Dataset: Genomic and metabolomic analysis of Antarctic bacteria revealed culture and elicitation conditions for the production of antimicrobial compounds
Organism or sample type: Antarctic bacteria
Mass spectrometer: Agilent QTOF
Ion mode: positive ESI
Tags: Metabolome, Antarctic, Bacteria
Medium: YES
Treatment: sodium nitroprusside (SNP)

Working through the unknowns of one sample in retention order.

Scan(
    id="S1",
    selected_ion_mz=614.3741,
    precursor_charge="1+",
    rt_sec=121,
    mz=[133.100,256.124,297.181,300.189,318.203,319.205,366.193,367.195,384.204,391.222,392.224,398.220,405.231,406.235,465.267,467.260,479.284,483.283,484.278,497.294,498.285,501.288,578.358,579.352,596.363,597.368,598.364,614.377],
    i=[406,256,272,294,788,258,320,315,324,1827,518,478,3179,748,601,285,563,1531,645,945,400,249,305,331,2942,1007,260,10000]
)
Likely formula C29H51N5O9 ([M+H]+, ion C29H52N5O9+). This scan alone may not settle the call. Confidence 0.78.
Ranked candidates for C29H51N5O9 [M+H]+: Stephensiolide B, CCCCCCCC(=O)NC1C(=O)NC(CO)C(=O)NC(CO)C(=O)NC(C(C)C)C(=O)NC(C(C)CC)C(=O)OC1C, p=11%; something else, p=89%
Peaks: 614.377 C29H52N5O9+ (precursor); 596.363 C29H50N5O8+ loss of H2O; 578.358 C29H48N5O7+ loss of 2 H2O; 501.288 C23H41N4O8+ loss of C6H11NO; 497.294 C24H41N4O7+ loss of C5H11NO2; 479.284 C24H39N4O6+ loss of C5H13NO3; 465.267 C23H37N4O6+ loss of C6H15NO3; 405.231 C17H33N4O7+; 366.193 C19H28NO6+; 297.181 C15H25N2O4+; 256.124 C6H18N5O6+; 133.100 C10H13+

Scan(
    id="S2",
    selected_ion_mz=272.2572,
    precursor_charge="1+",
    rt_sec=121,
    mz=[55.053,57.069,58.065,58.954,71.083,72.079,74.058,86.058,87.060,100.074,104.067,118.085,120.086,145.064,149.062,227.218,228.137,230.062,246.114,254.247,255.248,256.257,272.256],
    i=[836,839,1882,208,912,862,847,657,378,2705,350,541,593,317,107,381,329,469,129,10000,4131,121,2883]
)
Likely formula C16H33NO2 ([M+H]+, ion C16H34NO2+). Confidence 0.78.
Ranked candidates for C16H33NO2 [M+H]+: CCCCCCCCCCCCN1CCOC(O)C1 (in silico), p=11%; something else, p=89%
Peaks: 272.256 C16H34NO2+ (precursor); 254.247 C16H32NO+ loss of H2O; 118.085 C5H12NO2+ loss of C11H22; 100.074 C5H10NO+ loss of C11H24O; 86.058 C4H8NO+ loss of C12H26O; 74.058 C3H8NO+ loss of C13H26O; 72.079 C4H10N+; 58.065 C3H8N+; 57.069 C4H9+; 55.053 C4H7+

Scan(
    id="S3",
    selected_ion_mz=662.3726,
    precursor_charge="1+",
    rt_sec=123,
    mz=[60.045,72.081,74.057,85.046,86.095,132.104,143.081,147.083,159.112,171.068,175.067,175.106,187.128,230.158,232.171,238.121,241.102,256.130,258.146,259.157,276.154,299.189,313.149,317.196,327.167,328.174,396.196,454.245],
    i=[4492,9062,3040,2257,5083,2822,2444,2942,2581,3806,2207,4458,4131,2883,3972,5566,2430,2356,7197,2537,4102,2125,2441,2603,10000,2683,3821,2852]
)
Ion formula probably C31H53N5NaO9+. Another ion of the same compound would help confirm this. Confidence 0.57.
Peaks: 299.189 C10H27N4O6+; 230.158 C7H21N5NaO2+; 175.067 C4H12N2NaO4+; 159.112 C7H15N2O2+; 86.095 C5H12N+; 72.081 C4H10N+; 60.045 C2H6NO+

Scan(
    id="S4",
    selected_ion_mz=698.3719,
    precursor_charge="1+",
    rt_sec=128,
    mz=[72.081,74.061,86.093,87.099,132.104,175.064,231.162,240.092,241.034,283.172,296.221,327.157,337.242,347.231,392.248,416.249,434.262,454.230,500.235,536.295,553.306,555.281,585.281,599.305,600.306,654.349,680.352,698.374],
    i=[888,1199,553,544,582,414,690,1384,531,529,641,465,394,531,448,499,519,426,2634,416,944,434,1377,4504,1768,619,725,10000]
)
Ranked ion formulas (unconfirmed): C35H56NO13+, score 0.22. Low-mass fragments fit 74.061 C3H8NO+, 72.081 C4H10N+.

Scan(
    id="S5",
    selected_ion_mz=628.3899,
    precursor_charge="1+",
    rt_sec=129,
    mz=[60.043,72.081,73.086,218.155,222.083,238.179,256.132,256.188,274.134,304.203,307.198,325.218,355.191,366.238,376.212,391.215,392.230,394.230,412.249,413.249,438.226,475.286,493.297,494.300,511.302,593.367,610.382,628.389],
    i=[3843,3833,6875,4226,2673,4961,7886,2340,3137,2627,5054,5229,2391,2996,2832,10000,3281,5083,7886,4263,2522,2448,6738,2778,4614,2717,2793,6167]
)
Ion formula probably C30H54N5O9+. Confidence 0.58.
Ranked candidates for C30H53N5O9 [M+H]+: Stephensiolide C, CCCCCCCCCC(=O)NC1C(=O)NC(CO)C(=O)NC(CO)C(=O)NC(C(C)C)C(=O)NC(C(C)C)C(=O)OC1C, p=37%; something else, p=63%
Peaks: 628.389 C30H54N5O9+ (precursor); 610.382 C30H52N5O8+ loss of H2O; 475.286 C24H43O9+ loss of C6H11N5; 438.226 C21H32N3O7+ loss of C9H22N2O2; 412.249 C18H38NO9+; 391.215 C16H31N4O7+; 376.212 C21H30NO5+; 366.238 C19H32N3O4+; 256.132 C16H18NO2+; 238.179 C14H24NO2+; 222.083 C5H12N5O5+; 218.155 C14H20NO+; 72.081 C4H10N+

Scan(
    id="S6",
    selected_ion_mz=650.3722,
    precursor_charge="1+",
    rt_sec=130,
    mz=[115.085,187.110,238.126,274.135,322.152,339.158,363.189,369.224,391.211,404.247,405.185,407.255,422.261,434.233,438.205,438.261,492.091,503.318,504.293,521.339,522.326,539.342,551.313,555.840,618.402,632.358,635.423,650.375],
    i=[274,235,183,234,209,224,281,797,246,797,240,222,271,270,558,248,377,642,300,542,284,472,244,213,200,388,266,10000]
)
Likely formula C30H53N5O9 ([M+Na]+, ion C30H53N5NaO9+). This scan alone may not settle the call. Confidence 0.90.
Peaks: 650.375 C30H53N5NaO9+ (precursor); 632.358 C30H51N5NaO8+ loss of H2O; 438.205 C20H33NNaO8+

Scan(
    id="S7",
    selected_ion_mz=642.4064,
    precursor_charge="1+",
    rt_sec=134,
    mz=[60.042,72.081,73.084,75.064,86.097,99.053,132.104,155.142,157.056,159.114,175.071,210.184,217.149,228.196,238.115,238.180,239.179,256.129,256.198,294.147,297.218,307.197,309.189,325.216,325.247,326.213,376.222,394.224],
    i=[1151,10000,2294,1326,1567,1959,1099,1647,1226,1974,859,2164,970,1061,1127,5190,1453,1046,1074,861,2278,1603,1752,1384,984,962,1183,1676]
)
Likely formula C31H55N5O9 ([M+H]+, ion C31H56N5O9+). This scan alone may not settle the call. Confidence 0.93.
Ranked candidates for C31H55N5O9 [M+H]+: Stephensiolide D, CCCCCCCCCC(=O)NC1C(=O)NC(CO)C(=O)NC(CO)C(=O)NC(C(C)C)C(=O)NC(C(C)CC)C(=O)OC1C, p=44%; something else, p=56%
Peaks: 394.224 C21H32NO6+; 325.216 C22H29O2+; 307.197 C12H27N4O5+; 294.147 C19H20NO2+; 256.129 C11H18N3O4+; 239.179 C18H23+; 238.180 C14H24NO2+; 238.115 C6H16N5O5+; 228.196 C13H26NO2+; 210.184 C13H24NO+; 175.071 C6H11N2O4+; 159.114 C7H15N2O2+; 155.142 C10H19O+; 86.097 C5H12N+; 72.081 C4H10N+

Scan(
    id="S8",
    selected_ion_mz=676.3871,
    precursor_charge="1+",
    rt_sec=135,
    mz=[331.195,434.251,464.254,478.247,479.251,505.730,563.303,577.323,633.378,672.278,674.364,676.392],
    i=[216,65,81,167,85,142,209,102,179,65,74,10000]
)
Ion formula probably C32H55N5NaO9+. Another ion of the same compound would help confirm this. Confidence 0.71.
Peaks: 676.392 C32H55N5NaO9+ (precursor); 633.378 C31H54N4NaO8+ loss of HNCO; 479.251 C23H35N4O7+ loss of C9H20NNaO2; 464.254 C18H39N3NaO9+

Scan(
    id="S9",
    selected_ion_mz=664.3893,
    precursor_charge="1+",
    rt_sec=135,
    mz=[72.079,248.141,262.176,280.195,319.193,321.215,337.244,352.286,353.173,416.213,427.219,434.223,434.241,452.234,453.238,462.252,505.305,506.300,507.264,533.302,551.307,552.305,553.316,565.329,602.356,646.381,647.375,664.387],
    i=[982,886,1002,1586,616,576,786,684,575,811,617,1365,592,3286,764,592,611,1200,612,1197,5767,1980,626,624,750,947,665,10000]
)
Ion formula probably C31H55N5NaO9+. Another ion of the same compound would help confirm this. Confidence 0.67.
Peaks: 664.387 C31H55N5NaO9+ (precursor); 646.381 C31H53N5NaO8+ loss of H2O; 280.195 C10H26N5O4+

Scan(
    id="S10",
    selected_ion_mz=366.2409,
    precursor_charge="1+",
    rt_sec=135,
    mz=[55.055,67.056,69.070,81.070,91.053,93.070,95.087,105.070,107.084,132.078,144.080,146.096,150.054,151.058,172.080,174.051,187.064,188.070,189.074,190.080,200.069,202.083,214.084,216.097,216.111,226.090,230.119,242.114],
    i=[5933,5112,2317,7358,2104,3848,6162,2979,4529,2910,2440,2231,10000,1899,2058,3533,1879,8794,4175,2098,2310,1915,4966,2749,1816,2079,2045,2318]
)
Low-mass fragments fit 105.070 C8H9+, 93.070 C7H9+, 81.070 C6H9+, 69.070 C5H9+, 55.055 C4H7+.

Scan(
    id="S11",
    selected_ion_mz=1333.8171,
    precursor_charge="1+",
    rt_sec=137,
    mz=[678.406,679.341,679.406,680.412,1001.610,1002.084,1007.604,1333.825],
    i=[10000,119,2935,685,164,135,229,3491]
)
Ion formula probably C64H114N10NaO18+. Another ion of the same compound would help confirm this. Some main peaks are unassigned, so the spectrum may be mixed.

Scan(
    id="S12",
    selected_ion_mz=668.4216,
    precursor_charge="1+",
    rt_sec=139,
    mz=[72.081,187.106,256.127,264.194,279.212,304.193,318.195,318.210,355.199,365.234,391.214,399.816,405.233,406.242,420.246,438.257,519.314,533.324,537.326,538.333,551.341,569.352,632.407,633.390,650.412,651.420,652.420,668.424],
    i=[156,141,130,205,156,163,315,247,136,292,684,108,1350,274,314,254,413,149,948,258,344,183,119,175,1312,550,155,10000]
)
Ion formula probably C33H58N5O9+. This scan alone may not settle the call. Confidence 0.79.
Ranked candidates for C33H57N5O9 [M+H]+: Stephensiolide F, CCCCCCC=CCCCC(=O)NC1C(=O)NC(CO)C(=O)NC(CO)C(=O)NC(C(C)C)C(=O)NC(C(C)CC)C(=O)OC1C, p=28%; something else, p=72%
Peaks: 668.424 C33H58N5O9+ (precursor); 650.412 C33H56N5O8+ loss of H2O; 633.390 C33H53N4O8+ loss of H2O + NH3; 569.352 C28H49N4O8+ loss of C5H9NO; 551.341 C28H47N4O7+ loss of C5H11NO2; 533.324 C29H45N2O7+ loss of C4H13N3O2; 519.314 C27H43N4O6+ loss of C6H15NO3; 318.210 C13H28N5O4+; 318.195 C21H24N3+; 279.212 C21H27+; 264.194 C16H26NO2+; 187.106 C8H15N2O3+; 72.081 C4H10N+

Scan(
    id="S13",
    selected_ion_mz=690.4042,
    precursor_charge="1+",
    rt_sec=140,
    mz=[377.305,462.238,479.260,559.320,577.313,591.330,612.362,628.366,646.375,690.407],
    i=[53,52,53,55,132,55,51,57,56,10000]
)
Likely formula C33H57N5O9 ([M+Na]+, ion C33H57N5NaO9+). Class: Peptidomimetics. This scan alone may not settle the call. Confidence 0.87.
Ranked candidates for C33H57N5O9 [M+Na]+: Stephensiolide F, CCCCCCC=CCCCC(=O)NC1C(=O)NC(CO)C(=O)NC(CO)C(=O)NC(C(C)C)C(=O)NC(C(C)CC)C(=O)OC1C, p=24%; something else, p=76%

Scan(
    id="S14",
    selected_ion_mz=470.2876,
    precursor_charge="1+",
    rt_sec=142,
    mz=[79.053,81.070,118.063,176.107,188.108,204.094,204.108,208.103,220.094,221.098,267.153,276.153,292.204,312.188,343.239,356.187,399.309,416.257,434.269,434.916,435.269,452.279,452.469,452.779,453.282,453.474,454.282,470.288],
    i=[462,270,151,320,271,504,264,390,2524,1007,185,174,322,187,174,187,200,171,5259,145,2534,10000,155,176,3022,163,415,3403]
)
Ion formula probably C28H40NO5+. Confidence 0.85.
Peaks: 470.288 C28H40NO5+ (precursor); 452.279 C28H38NO4+ loss of H2O; 434.269 C28H36NO3+ loss of 2 H2O; 220.094 C12H14NO3+; 79.053 C6H7+

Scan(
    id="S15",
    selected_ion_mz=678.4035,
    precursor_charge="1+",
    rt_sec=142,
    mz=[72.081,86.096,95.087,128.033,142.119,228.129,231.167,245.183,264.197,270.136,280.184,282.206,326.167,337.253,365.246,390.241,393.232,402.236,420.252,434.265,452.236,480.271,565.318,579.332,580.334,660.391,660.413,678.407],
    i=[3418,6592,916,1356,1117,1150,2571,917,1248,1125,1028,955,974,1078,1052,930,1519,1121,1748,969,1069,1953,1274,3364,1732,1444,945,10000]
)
Ion formula probably C32H57N5NaO9+. Another ion of the same compound would help confirm this. Confidence 0.64.
Peaks: 678.407 C32H57N5NaO9+ (precursor); 660.391 C32H55N5NaO8+ loss of H2O; 390.241 C21H32N3O4+; 282.206 C16H28NO3+; 280.184 C11H26N3O5+; 270.136 C14H16N5O+; 264.197 C16H26NO2+; 228.129 C5H18N5O5+; 128.033 C5H6NO3+; 95.087 C7H11+; 86.096 C5H12N+; 72.081 C4H10N+

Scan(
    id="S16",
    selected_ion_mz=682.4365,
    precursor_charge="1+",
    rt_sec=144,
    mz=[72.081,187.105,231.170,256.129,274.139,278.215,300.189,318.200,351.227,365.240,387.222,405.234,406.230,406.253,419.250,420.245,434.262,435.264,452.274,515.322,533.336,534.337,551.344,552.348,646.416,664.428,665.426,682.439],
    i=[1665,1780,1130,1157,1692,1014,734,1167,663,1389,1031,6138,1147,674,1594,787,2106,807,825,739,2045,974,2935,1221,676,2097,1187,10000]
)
Likely formula C34H59N5O9 ([M+H]+, ion C34H60N5O9+). Confidence 0.75.
Ranked candidates for C34H59N5O9 [M+H]+: Stephensiolide H, CCCCCCCC=CCCCC(=O)NC1C(=O)NC(CO)C(=O)NC(CO)C(=O)NC(C(C)C)C(=O)NC(C(C)CC)C(=O)OC1C, p=38%; something else, p=62%
Peaks: 682.439 C34H60N5O9+ (precursor); 664.428 C34H58N5O8+ loss of H2O; 646.416 C34H56N5O7+ loss of 2 H2O; 515.322 C27H47O9+ loss of C7H13N5; 387.222 C17H31N4O6+; 318.200 C14H28N3O5+; 274.139 C11H20N3O5+; 256.129 C11H18N3O4+; 231.170 C11H23N2O3+; 72.081 C4H10N+

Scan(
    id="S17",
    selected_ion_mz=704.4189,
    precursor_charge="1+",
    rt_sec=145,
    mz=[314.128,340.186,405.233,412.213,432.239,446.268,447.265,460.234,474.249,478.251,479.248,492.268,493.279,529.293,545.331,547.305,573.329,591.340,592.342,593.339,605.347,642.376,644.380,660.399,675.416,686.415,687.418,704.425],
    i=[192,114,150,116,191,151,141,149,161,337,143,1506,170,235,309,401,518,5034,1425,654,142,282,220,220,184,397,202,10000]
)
Likely formula C34H59N5O9 ([M+Na]+, ion C34H59N5NaO9+). Another ion of the same compound would help confirm this. Confidence 0.70.
Peaks: 704.425 C34H59N5NaO9+ (precursor); 686.415 C34H57N5NaO8+ loss of H2O

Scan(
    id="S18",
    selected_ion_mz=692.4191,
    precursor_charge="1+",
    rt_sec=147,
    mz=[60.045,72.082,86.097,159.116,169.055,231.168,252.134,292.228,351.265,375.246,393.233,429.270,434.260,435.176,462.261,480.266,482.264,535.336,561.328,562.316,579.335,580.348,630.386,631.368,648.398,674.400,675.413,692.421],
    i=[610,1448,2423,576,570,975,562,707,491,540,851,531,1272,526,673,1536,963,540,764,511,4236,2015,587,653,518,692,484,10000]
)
Likely formula C33H59N5O9 ([M+Na]+, ion C33H59N5NaO9+). This scan alone may not settle the call. Confidence 0.91.
Ranked candidates for C33H59N5O9 [M+Na]+: Stephensiolide I, CCCCCCCCCCCC(=O)NC1C(=O)NC(CO)C(=O)NC(CO)C(=O)NC(C(C)C)C(=O)NC(C(C)CC)C(=O)OC1C, p=37%; something else, p=63%
Peaks: 692.421 C33H59N5NaO9+ (precursor); 631.368 C31H52N4NaO8+ loss of C2H7NO; 462.261 C24H36N3O6+; 435.176 C19H28N2NaO8+; 292.228 C18H30NO2+; 159.116 C12H15+; 86.097 C5H12N+; 72.082 C4H10N+; 60.045 C2H6NO+

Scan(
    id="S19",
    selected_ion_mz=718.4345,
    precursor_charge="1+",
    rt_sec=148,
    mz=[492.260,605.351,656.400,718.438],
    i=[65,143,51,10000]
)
Ion formula probably C35H61N5NaO9+. Another ion of the same compound would help confirm this. Confidence 0.73.
